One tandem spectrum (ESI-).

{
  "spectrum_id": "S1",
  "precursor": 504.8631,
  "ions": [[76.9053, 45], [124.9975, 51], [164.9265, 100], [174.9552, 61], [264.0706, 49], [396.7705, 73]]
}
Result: Reads as inorganic or metal-containing ion. Confidence 0.65. Observed at 0.4 min. Collision energy 35.

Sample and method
Organism or sample type: Homo sapiens
MS platform: Obitrap ID-X Tribrid
Run details: decomposition stage: Skeletonised; method: HILIC, negative ESI, metabolomics; time: 790 days post-mortem; material: tibial bone; clinical group: deceased body donor
Title: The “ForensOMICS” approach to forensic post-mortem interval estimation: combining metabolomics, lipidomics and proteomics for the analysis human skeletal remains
